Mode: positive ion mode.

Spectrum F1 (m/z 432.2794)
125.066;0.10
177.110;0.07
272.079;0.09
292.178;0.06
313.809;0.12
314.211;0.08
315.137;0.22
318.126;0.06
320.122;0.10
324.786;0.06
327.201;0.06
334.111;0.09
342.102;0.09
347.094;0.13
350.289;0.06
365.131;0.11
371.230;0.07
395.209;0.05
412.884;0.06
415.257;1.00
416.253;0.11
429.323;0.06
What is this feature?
Ion formula probably C18H42NO10+. Another ion of the same compound would help confirm this. Confidence 0.85. Retention time: 157 s.
Fragment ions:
  327.201 = C14H31O8+
  371.230 = C16H35O9+
  415.257 = C18H39O10+
  416.253 = C17H38NO10+

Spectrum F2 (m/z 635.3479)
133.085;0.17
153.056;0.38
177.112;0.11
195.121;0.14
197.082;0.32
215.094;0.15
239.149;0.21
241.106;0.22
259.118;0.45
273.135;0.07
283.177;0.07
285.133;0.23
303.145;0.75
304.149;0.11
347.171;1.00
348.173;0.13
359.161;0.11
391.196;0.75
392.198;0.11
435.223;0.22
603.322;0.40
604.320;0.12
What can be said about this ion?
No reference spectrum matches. No formula scored well. Neutral losses: CH4O to 603.322. Retention time: 165 s.

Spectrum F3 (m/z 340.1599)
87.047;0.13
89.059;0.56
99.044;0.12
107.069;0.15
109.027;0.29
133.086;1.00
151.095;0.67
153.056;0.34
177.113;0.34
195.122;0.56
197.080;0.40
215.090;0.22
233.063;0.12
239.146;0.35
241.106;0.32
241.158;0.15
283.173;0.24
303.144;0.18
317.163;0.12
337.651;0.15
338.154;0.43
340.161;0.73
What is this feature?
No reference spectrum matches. Tentative formulas, best first: C13H26NO9+, score 0.52; C17H26NO4S+, score 0.13. Under C13H26NO9+: peaks explained: 241.106 C12H17O5+, 239.146 C10H23O6+, 215.090 C10H15O5+, 197.080 C10H13O4+, 195.122 C8H19O5+, 177.113 C8H17O4+, 153.056 C8H9O3+, 151.095 C6H15O4+, 133.086 C6H13O3+, 109.027 C6H5O2+, 107.069 C4H11O3+, 99.044 C5H7O2+, 89.059 C4H9O2+. Retention time: 166 s.

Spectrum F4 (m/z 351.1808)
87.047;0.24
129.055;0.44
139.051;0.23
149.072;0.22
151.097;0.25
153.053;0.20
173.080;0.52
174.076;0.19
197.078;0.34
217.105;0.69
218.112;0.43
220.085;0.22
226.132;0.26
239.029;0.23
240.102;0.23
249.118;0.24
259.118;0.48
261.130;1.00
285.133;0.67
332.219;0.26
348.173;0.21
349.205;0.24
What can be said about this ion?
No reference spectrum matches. No formula scored well. Retention time: 172 s.

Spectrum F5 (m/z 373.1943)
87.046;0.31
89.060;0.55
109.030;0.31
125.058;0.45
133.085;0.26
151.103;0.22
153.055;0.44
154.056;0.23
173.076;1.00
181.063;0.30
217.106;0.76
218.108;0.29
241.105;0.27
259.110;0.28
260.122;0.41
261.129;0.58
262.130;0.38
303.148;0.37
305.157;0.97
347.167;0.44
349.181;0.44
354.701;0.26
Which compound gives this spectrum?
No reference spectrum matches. No formula scored well. Small ions: 89.060 C4H9O2+, 87.046 C4H7O2+. Often a marker: 89.060 (polyethylene glycol unit); isomers are possible. Retention time: 173 s.

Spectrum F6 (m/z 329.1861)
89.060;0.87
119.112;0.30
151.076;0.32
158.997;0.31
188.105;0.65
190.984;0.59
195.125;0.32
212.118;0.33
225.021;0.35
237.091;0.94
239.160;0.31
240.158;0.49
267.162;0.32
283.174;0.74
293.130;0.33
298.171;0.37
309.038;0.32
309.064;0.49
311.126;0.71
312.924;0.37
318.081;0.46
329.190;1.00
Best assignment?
Ion formula probably C19H25N2O3+. This scan alone may not settle the call. Much of the strong signal is not assigned to this ion. Retention time: 183 s.

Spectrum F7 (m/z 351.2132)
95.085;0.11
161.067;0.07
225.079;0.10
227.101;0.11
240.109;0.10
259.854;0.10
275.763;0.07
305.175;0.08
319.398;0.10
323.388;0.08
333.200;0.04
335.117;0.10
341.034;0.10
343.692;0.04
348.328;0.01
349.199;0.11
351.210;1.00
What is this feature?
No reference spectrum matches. Tentative formulas, best first: C15H31N2O7+, score 0.19. Neutral losses: H2O to 333.200. Retention time: 232 s.

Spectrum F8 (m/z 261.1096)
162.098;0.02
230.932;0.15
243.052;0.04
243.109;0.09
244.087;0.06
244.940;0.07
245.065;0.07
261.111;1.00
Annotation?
Ion formula probably C13H18NaO4+. This scan alone may not settle the call. Retention time: 237 s.

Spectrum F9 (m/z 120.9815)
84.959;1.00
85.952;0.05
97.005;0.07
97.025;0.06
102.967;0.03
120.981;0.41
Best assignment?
Reads as inorganic or metal-containing ion. This scan alone may not settle the call. Confidence 0.76. Retention time: 246 s.

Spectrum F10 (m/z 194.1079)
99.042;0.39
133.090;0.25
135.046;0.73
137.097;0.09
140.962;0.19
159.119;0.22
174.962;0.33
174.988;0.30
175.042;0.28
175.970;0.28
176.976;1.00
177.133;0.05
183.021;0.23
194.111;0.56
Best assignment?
Reads as inorganic or metal-containing ion. This scan alone may not settle the call. Confidence 0.72. Retention time: 252 s.

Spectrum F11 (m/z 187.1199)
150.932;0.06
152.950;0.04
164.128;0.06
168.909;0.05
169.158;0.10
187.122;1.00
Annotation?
Ion formula probably C10H16N2Na+. Another ion of the same compound would help confirm this. Retention time: 254 s.

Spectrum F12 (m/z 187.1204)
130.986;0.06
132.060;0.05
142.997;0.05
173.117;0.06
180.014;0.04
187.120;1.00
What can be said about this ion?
Ion formula C10H16N2Na+; adduct and structure open. Another ion of the same compound would help confirm this. Retention time: 257 s.

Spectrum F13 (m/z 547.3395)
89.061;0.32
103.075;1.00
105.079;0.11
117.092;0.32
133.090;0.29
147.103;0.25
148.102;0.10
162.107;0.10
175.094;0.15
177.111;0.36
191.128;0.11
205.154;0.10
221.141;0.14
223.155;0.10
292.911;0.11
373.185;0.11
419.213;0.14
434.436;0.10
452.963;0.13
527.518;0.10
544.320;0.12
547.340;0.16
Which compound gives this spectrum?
[M+H]+ of C24H50O13; best candidate, uncertain: dodecaethylene glycol, OCCOCCOCCOCCOCCOCCOCCOCCOCCOCCOCCOCCO. This scan alone may not settle the call. Confidence 0.59. Retention time: 271 s.
Chance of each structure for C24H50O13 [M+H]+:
  dodecaethylene glycol, OCCOCCOCCOCCOCCOCCOCCOCCOCCOCCOCCOCCO, p=0.59
  COCCOCCOCCOCCOCCOCCOCCOCCOCCOCCOCC(O)CO, p=0.05
  something else, p=0.36
Fragment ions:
  89.061 = C4H9O2+
  103.075 = C5H11O2+
  117.092 = C6H13O2+
  147.103 = C7H15O3+
  177.111 = C8H17O4+
  191.128 = C9H19O4+
  221.141 = C10H21O5+
  223.155 = C10H23O5+
  419.213 = C16H35O12+

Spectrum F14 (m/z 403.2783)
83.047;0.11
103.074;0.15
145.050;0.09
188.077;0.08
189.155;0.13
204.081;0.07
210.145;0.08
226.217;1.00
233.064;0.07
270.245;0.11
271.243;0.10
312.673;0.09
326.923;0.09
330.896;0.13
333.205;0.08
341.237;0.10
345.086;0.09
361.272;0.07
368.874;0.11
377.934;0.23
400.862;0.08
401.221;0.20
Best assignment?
[M+H]+ of C20H38N2O6; a weak lead is CCCCCCCCCCCC(=O)NCCN(CCOCC(=O)O)CC(=O)O or something close to it. This scan alone may not settle the call. Confidence 0.60. Retention time: 276 s.
Chance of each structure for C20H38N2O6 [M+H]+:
  CCCCCCCCCCCC(=O)NCCN(CCOCC(=O)O)CC(=O)O, p=0.60
  something else, p=0.40
Fragment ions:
  103.074 = C5H11O2+
  145.050 = C6H9O4+
  226.217 = C14H28NO+
  270.245 = C16H32NO2+
  333.205 = C15H29N2O6+
  361.272 = C18H37N2O5+

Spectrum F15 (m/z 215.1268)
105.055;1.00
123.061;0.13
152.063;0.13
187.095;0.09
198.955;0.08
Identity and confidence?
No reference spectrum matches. Tentative formulas, best first: C9H20NaO4+, score 0.67; C11H19O4+, score 0.22. Top candidate: [M+Na]+ of C9H20O4. Under C9H20NaO4+: peaks explained: 187.095 C7H16NaO4+, 105.055 C4H9O3+. Retention time: 281 s.

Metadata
Source: Homo sapiens
Mass spectrometer: maXis
Sample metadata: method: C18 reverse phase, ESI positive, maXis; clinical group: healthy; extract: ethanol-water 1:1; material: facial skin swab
Dataset: Shiseido skin samples
Tags: skin, beauty products
MassIVE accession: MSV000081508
